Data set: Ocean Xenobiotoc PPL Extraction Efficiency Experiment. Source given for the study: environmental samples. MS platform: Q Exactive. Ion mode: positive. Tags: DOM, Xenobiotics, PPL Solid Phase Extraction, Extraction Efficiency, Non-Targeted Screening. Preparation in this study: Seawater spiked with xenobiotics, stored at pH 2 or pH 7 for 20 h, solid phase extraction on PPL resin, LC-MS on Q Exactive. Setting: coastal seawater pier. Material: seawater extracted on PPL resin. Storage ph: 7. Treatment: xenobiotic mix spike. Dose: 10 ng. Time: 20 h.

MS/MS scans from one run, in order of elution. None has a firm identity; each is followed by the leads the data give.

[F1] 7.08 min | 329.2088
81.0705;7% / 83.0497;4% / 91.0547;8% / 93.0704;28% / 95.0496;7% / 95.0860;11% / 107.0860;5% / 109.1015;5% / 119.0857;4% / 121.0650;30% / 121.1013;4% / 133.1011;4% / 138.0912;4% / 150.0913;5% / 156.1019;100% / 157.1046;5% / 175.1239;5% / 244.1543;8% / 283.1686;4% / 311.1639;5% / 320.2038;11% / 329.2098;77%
By mass alone: 156.1019 C8H14NO2+, 150.0913 C9H12NO+, 121.0650 C8H9O+, 109.1015 C8H13+, 107.0860 C8H11+, 95.0860 C7H11+, 95.0496 C6H7O+, 93.0704 C7H9+, 91.0547 C7H7+, 81.0705 C6H9+.

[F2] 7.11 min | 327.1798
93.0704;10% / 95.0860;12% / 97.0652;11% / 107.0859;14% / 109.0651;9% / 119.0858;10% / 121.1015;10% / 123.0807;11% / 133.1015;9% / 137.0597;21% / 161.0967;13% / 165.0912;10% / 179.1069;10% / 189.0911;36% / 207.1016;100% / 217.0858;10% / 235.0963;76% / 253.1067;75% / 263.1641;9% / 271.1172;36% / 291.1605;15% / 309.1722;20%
Ion C17H27O6+, likely [M+H]+ of C17H26O6; structure open.
Fragment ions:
- 93.0704 C7H9+
- 95.0860 C7H11+
- 97.0652 C6H9O+
- 107.0859 C8H11+
- 109.0651 C7H9O+
- 119.0858 C9H11+
- 137.0597 C8H9O2+
- 161.0967 C11H13O+
- 165.0912 C10H13O2+
- 179.1069 C11H15O2+
- 207.1016 C12H15O3+
- 253.1067 C13H17O5+
- 263.1641 C16H23O3+
- 271.1172 C13H19O6+
- 291.1605 C17H23O4+

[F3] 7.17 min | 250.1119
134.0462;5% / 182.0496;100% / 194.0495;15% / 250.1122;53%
[M+H]+ of C11H15N5S; best candidate, uncertain: N-(3-methylbut-2-enyl)-2-methylsulfanyl-7H-purin-6-amine, CSc1nc(NCC=C(C)C)c2[nH]cnc2n1.
Fragment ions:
- 134.0462 C5H4N5+
- 182.0496 C6H8N5S+
- 194.0495 C7H8N5S+
- 250.1122 precursor
Candidates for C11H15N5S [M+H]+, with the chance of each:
- 0.60 N-(3-methylbut-2-enyl)-2-methylsulfanyl-7H-purin-6-amine, CSc1nc(NCC=C(C)C)c2[nH]cnc2n1
- 0.40 none of these

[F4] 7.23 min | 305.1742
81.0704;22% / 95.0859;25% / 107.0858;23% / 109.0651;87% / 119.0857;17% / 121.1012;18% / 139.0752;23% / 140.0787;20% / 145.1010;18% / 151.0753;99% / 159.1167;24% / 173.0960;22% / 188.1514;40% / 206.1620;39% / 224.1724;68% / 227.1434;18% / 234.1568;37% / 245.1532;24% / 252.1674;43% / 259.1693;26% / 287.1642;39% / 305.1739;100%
Ion formula probably C18H25O4+.
Fragment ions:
- 81.0704 C6H9+
- 95.0859 C7H11+
- 107.0858 C8H11+
- 109.0651 C7H9O+
- 119.0857 C9H11+
- 139.0752 C8H11O2+
- 145.1010 C11H13+
- 151.0753 C9H11O2+
- 159.1167 C12H15+
- 173.0960 C12H13O+
- 227.1434 C16H19O+
- 245.1532 C16H21O2+
- 259.1693 C17H23O2+
- 287.1642 C18H23O3+
- 305.1739 precursor
Candidates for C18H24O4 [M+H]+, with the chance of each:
- 0.30 C=C1CCC(C2CC(=O)OC2=O)C(=O)CCC2C1CC2(C)C
- 0.05 CC1=CC2C3C(C(C)=C(C)C(=O)C3(C)O)C1(C)C(=O)C2(C)O
- 0.65 none of these

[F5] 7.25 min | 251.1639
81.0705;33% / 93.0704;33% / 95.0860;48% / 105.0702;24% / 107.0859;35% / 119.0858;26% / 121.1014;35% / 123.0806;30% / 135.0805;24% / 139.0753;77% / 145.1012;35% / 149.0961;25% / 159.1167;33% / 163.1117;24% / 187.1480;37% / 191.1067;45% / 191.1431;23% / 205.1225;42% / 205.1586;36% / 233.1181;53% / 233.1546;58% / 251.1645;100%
Ion C15H23O3+, likely [M+H]+ of C15H22O3; structure open.
Fragment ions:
- 81.0705 C6H9+
- 93.0704 C7H9+
- 95.0860 C7H11+
- 105.0702 C8H9+
- 107.0859 C8H11+
- 119.0858 C9H11+
- 135.0805 C9H11O+
- 139.0753 C8H11O2+
- 145.1012 C11H13+
- 149.0961 C10H13O+
- 159.1167 C12H15+
- 163.1117 C11H15O+
- 187.1480 C14H19+
- 191.1067 C12H15O2+
- 191.1431 C13H19O+
- 205.1225 C13H17O2+
- 205.1586 C14H21O+
- 233.1546 C15H21O2+
- 251.1645 precursor

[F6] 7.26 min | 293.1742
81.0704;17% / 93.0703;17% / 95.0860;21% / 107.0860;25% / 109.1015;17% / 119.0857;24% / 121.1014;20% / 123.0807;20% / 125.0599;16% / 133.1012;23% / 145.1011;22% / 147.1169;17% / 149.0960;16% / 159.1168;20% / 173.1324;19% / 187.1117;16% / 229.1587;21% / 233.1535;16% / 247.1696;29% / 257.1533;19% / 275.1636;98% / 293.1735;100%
Precursor loses H2O to 275.1636, 2 H2O to 257.1533, CH2O2 to 247.1696, CH2O2 + H2O to 229.1587. By mass alone: 173.1324 C13H17+, 159.1168 C12H15+, 149.0960 C10H13O+, 147.1169 C11H15+, 145.1011 C11H13+, 125.0599 C7H9O2+, 119.0857 C9H11+, 109.1015 C8H13+, 107.0860 C8H11+, 95.0860 C7H11+, 93.0703 C7H9+, 81.0704 C6H9+.

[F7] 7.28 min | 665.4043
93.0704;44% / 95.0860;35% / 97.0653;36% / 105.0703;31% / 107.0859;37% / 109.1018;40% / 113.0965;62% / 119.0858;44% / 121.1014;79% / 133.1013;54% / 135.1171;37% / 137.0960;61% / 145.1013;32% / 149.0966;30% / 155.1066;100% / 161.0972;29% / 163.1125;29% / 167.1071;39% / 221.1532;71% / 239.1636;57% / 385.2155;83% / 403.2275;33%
Ion formula probably C40H57O8+.
Fragment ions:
- 93.0704 C7H9+
- 95.0860 C7H11+
- 97.0653 C6H9O+
- 105.0703 C8H9+
- 107.0859 C8H11+
- 109.1018 C8H13+
- 113.0965 C7H13O+
- 119.0858 C9H11+
- 135.1171 C10H15+
- 137.0960 C9H13O+
- 145.1013 C11H13+
- 149.0966 C10H13O+
- 155.1066 C9H15O2+
- 161.0972 C11H13O+
- 163.1125 C11H15O+
- 167.1071 C10H15O2+
- 221.1532 C14H21O2+
- 403.2275 C27H31O3+

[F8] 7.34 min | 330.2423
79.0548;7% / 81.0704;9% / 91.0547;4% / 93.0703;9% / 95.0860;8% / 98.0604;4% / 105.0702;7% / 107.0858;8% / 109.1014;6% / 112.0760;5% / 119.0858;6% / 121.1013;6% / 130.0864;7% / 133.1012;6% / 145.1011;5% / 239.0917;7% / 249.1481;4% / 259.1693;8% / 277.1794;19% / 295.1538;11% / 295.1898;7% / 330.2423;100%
Ion formula probably C21H32NO2+.
Fragment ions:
- 79.0548 C6H7+
- 81.0704 C6H9+
- 91.0547 C7H7+
- 93.0703 C7H9+
- 95.0860 C7H11+
- 98.0604 C5H8NO+
- 105.0702 C8H9+
- 107.0858 C8H11+
- 109.1014 C8H13+
- 112.0760 C6H10NO+
- 119.0858 C9H11+
- 130.0864 C6H12NO2+
- 145.1011 C11H13+
- 259.1693 C17H23O2+
- 330.2423 precursor

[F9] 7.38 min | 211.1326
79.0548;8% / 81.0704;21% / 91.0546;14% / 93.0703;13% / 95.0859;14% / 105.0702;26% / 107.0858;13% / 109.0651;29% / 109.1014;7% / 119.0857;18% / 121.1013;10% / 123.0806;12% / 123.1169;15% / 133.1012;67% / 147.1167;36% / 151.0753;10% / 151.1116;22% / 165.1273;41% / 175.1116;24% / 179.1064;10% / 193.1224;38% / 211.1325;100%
Tentatively Jasmonic acid, CCC=CCC1C(=O)CCC1CC(=O)O or a related isomer (C12H18O3, [M+H]+).
Fragment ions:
- 79.0548 C6H7+
- 81.0704 C6H9+
- 91.0546 C7H7+
- 93.0703 C7H9+
- 95.0859 C7H11+
- 105.0702 C8H9+
- 107.0858 C8H11+
- 109.0651 C7H9O+
- 109.1014 C8H13+
- 119.0857 C9H11+
- 123.1169 C9H15+
- 147.1167 C11H15+
- 151.0753 C9H11O2+
- 151.1116 C10H15O+
- 165.1273 C11H17O+
- 175.1116 C12H15O+
- 179.1064 C11H15O2+
- 193.1224 C12H17O2+
- 211.1325 precursor
Candidates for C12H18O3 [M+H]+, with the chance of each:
- 0.40 Jasmonic acid, CCC=CCC1C(=O)CCC1CC(=O)O
- 0.60 none of these

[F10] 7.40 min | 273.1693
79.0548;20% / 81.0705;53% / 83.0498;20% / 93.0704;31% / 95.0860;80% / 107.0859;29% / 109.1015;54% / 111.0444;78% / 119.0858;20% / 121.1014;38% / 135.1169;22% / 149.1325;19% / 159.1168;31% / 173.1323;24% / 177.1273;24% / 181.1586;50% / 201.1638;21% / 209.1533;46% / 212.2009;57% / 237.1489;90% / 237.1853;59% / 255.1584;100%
Ion C14H25O5+, likely [M+H]+ of C14H24O5; structure open.
Fragment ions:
- 79.0548 C6H7+
- 81.0705 C6H9+
- 83.0498 C5H7O+
- 93.0704 C7H9+
- 95.0860 C7H11+
- 107.0859 C8H11+
- 109.1015 C8H13+
- 111.0444 C6H7O2+
- 119.0858 C9H11+
- 135.1169 C10H15+
- 149.1325 C11H17+
- 159.1168 C12H15+
- 173.1323 C13H17+
- 177.1273 C12H17O+
- 181.1586 C12H21O+
- 209.1533 C13H21O2+
- 237.1489 C14H21O3+

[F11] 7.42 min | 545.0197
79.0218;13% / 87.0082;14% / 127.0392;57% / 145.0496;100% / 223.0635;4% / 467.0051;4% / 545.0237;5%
By mass alone: 145.0496 C6H9O4+, 127.0392 C6H7O3+, 87.0082 C3H3O3+.

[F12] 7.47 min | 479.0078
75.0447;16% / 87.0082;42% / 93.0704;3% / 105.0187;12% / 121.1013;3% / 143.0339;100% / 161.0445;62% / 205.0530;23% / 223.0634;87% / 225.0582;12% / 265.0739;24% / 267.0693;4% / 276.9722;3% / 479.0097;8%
Ranked ion formulas (unconfirmed): C19H16BrN2O8+, score 0.13. By mass alone: 161.0445 C6H9O5+, 143.0339 C6H7O4+, 105.0187 C3H5O4+, 87.0082 C3H3O3+, 75.0447 C3H7O2+.

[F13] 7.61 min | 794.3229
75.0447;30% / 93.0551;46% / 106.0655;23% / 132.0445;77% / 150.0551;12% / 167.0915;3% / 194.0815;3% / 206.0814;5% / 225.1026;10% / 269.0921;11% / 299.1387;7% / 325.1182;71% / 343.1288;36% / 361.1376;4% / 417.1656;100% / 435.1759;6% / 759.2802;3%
Ion formula probably C39H48N5O13+.
Fragment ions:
- 75.0447 C3H7O2+
- 93.0551 C3H9O3+
- 106.0655 C7H8N+
- 132.0445 C8H6NO+
- 150.0551 C8H8NO2+
- 206.0814 C11H12NO3+
- 225.1026 C14H13N2O+
- 269.0921 C15H13N2O3+
- 299.1387 C17H19N2O3+
- 325.1182 C18H17N2O4+
- 343.1288 C18H19N2O5+

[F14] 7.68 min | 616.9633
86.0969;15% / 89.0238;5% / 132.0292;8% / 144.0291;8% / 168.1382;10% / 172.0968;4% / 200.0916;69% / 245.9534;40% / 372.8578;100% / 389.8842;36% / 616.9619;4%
By mass alone: 168.1382 C10H18NO+, 144.0291 C5H6NO4+, 86.0969 C5H12N+.

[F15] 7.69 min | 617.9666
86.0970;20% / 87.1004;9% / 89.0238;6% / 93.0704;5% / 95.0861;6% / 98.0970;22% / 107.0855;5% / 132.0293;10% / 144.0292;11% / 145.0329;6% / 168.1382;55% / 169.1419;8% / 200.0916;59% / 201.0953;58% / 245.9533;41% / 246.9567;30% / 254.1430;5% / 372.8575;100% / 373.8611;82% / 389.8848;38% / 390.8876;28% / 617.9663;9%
By mass alone: 168.1382 C10H18NO+, 144.0292 C5H6NO4+, 107.0855 C8H11+, 98.0970 C6H12N+, 95.0861 C7H11+, 89.0238 C3H5O3+, 86.0970 C5H12N+.
